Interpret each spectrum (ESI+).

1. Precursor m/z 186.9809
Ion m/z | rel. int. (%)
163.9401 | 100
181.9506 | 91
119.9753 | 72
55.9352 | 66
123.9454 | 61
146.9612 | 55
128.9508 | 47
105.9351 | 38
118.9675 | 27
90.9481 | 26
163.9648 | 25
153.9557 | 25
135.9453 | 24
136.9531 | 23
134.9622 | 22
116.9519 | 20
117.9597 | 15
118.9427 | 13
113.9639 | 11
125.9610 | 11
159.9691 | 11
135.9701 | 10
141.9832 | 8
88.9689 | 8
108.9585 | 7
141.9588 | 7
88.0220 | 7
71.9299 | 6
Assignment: Likely inorganic or metal-containing ion. (p = 0.80). RT 8.7 min.

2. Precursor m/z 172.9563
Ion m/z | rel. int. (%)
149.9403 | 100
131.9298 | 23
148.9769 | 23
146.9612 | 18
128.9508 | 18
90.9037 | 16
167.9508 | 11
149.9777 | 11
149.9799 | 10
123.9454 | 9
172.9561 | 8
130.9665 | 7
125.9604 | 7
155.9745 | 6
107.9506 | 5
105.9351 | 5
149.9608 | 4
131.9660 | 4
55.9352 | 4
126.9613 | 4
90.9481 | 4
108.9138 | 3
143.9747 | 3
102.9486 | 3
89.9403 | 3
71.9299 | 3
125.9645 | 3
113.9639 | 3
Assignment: Likely inorganic or metal-containing ion. (p = 0.80). RT 8.7 min.

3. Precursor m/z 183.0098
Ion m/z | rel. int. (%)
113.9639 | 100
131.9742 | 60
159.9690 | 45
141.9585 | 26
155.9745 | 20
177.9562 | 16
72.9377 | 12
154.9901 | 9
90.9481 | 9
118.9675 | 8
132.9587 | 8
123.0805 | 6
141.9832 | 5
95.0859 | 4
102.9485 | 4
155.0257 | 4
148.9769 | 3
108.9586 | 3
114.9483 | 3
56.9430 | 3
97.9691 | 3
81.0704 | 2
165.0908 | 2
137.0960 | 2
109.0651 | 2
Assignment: Likely inorganic or metal-containing ion. (p = 0.80). RT 9.0 min.

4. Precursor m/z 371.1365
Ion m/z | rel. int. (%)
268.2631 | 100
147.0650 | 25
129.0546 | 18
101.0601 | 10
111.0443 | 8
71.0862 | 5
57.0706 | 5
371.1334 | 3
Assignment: No confident formula. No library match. RT 8.9 min.

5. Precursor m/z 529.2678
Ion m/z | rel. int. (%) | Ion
285.2421 | 100 | C17H33O3+
211.2056 | 39 | C14H27O+
95.0860 | 24 | C7H11+
57.0706 | 24 | C4H9+
71.0862 | 18 | C5H11+
85.1016 | 13 | C6H13+
109.1014 | 13 | C8H13+
111.1171 | 8 | C8H15+
97.1016 | 8 | C7H13+
229.2160 | 7 | C14H29O2+
303.2526 | 4 | C17H35O4+
67.0549 | 4 | C5H7+
123.1169 | 4 | C9H15+
81.0704 | 4 | C6H9+
83.0861 | 3 | 
69.0705 | 3 | 
96.8807 | 2 | 
448.1161 | 2 | 
78.8919 | 2 | 
105.0704 | 2 | 
387.8094 | 2 | 
511.3775 | 2 | 
Assignment: A weak lead: SQMG 14:0, C23H44O11S, [M+H]+. (p = 0.58). RT 9.0 min.

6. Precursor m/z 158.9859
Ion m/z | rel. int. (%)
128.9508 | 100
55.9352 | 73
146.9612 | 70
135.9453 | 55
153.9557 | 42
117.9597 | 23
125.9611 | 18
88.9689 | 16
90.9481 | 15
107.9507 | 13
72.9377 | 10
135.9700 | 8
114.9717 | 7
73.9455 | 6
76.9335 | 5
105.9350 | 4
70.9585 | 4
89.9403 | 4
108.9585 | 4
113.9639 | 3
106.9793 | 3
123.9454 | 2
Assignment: Likely inorganic or metal-containing ion. (p = 0.80). RT 8.8 min.

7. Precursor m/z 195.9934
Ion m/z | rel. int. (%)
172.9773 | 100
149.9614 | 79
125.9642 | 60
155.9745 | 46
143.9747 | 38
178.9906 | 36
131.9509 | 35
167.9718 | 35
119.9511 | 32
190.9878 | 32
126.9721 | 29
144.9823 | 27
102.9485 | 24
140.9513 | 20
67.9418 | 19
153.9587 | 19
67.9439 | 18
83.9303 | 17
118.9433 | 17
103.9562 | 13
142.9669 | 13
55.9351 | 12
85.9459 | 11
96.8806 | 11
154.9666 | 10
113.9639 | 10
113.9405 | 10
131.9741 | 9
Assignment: Likely inorganic or metal-containing ion. (p = 0.80). RT 8.5 min.

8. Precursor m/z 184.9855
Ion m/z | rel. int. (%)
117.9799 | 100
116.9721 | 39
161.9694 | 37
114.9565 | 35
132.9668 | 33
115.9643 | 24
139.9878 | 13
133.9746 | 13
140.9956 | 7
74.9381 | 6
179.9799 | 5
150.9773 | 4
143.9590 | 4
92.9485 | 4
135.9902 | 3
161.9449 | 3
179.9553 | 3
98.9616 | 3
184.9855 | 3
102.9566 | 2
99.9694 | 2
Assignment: Likely inorganic or metal-containing ion. (p = 0.80). RT 8.8 min.

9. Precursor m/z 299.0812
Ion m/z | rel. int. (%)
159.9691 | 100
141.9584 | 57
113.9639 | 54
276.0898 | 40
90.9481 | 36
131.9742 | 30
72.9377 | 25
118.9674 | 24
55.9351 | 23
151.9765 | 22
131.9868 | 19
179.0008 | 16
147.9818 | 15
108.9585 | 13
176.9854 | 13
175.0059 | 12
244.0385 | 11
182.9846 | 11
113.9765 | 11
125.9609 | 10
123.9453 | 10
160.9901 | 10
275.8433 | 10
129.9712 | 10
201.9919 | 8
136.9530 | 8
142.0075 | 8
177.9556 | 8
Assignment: Likely inorganic or metal-containing ion. (p = 0.80). RT 8.8 min.

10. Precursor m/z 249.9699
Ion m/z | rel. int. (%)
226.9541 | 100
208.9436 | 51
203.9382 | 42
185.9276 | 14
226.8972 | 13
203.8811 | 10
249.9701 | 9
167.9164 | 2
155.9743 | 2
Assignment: Likely inorganic or metal-containing ion. (p = 0.80). RT 8.9 min.

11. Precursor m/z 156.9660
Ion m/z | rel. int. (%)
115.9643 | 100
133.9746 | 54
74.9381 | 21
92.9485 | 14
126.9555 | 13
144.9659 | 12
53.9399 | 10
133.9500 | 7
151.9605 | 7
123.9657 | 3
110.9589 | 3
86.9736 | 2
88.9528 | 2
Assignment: Likely inorganic or metal-containing ion. (p = 0.80). RT 8.6 min.

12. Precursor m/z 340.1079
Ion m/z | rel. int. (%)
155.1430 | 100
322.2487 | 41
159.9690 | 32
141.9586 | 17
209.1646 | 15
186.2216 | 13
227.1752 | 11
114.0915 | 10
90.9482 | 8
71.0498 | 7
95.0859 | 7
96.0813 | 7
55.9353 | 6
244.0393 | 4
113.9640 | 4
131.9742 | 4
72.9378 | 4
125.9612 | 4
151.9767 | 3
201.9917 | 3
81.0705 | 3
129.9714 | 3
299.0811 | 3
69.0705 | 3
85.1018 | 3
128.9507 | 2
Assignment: No confident formula. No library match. RT 8.8 min.

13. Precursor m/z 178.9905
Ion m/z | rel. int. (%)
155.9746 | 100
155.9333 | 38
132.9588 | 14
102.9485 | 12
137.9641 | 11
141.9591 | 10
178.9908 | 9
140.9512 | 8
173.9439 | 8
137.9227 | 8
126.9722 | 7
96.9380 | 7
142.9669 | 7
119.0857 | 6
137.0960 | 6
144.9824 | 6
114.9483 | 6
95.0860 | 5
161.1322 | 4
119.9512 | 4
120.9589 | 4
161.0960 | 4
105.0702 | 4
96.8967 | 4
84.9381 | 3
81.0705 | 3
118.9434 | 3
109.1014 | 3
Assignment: Likely inorganic or metal-containing ion. (p = 0.80). RT 8.9 min.

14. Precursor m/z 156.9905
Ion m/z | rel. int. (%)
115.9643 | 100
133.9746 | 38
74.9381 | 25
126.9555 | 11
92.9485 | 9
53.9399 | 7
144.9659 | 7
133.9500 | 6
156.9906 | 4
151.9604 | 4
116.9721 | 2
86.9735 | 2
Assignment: Likely inorganic or metal-containing ion. (p = 0.80). RT 8.8 min.

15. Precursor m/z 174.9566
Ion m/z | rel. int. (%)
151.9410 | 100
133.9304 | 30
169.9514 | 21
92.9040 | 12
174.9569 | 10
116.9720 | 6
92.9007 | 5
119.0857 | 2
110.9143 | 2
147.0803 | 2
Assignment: Likely inorganic or metal-containing ion. (p = 0.80). RT 8.8 min.

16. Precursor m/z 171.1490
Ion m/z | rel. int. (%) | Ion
171.1490 | 100 | C9H19N2O+ precursor
89.0714 | 61 | C3H9N2O+
72.0450 | 37 | C3H6NO+
83.0860 | 13 | C6H11+
147.9448 | 6 | 
146.9613 | 6 | 
69.0705 | 5 | C5H9+
55.0550 | 5 | C4H7+
128.9509 | 5 | 
111.0807 | 4 | C7H11O+
111.0444 | 4 | 
93.0703 | 4 | C7H9+
147.9605 | 4 | 
148.9769 | 3 | 
153.0908 | 3 | 
107.0858 | 3 | C8H11+
125.0961 | 3 | C8H13O+
129.9502 | 3 | 
97.0650 | 3 | C6H9O+
129.9545 | 3 | 
147.9646 | 3 | 
113.9638 | 2 | 
97.1015 | 2 | 
125.0597 | 2 | 
146.9814 | 2 | 
135.1168 | 2 | 
57.0706 | 2 | 
131.9742 | 2 | 
Assignment: C9H19N2O+; most likely C9H18N2O as [M+H]+. No structure assigned. (p = 0.89). RT 8.8 min.
Chance of each structure for C9H18N2O [M+H]+: 3-Cyclohexyl-1,1-dimethylurea, CN(C)C(=O)NC1CCCCC1, p=0.25 | something else, p=0.75

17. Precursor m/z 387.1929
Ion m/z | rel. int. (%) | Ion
331.1301 | 100 | C17H19N2O5+
175.0153 | 48 | 
387.1929 | 19 | C21H27N2O5+ precursor
275.0675 | 14 | C13H11N2O5+
83.0496 | 12 | C5H7O+
231.0778 | 10 | 
71.0498 | 7 | C4H7O+
57.0703 | 6 | C4H9+
101.0600 | 6 | C5H9O2+
227.0466 | 4 | 
Assignment: Best ion formula, uncertain: C21H27N2O5+. (p = 0.75). RT 8.7 min.

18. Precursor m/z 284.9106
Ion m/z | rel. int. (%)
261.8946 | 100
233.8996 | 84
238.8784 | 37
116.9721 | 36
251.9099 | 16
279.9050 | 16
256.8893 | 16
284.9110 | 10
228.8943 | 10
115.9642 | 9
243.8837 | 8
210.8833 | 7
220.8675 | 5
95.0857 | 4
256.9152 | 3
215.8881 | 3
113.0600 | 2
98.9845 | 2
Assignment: Likely inorganic or metal-containing ion. (p = 0.80). RT 8.7 min.

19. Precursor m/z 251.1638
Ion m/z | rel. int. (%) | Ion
251.1638 | 100 | C15H23O3+ precursor
195.1014 | 66 | C11H15O3+
57.0706 | 37 | C4H9+
98.9845 | 8 | 
139.0389 | 7 | C7H7O3+
123.0806 | 5 | C8H11O+
227.9548 | 4 | 
95.0859 | 4 | C7H11+
121.1013 | 3 | C9H13+
109.1014 | 3 | C8H13+
123.1168 | 3 | C9H15+
81.0704 | 3 | C6H9+
135.1168 | 3 | C10H15+
204.9282 | 3 | 
205.1219 | 3 | C13H17O2+
119.0856 | 2 | 
107.0857 | 2 | 
69.0705 | 2 | 
227.9441 | 2 | 
233.1534 | 2 | 
204.9380 | 2 | 
191.1057 | 2 | 
Assignment: Tentatively 3,5-Di-Tert-Butyl-4-Hydroxybenzoic Acid, CC(C)(C)c1cc(C(=O)O)cc(C(C)(C)C)c1O (C15H22O3, [M+H]+). (p = 0.67). RT 8.8 min.
Chance of each structure for C15H22O3 [M+H]+: 3,5-Di-Tert-Butyl-4-Hydroxybenzoic Acid, CC(C)(C)c1cc(C(=O)O)cc(C(C)(C)C)c1O, p=0.67 | something else, p=0.33

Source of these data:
Acquired on: QExactive+
Run type: blank
Data set: DOM LCMS Interlab Ring Trial - Lab 9
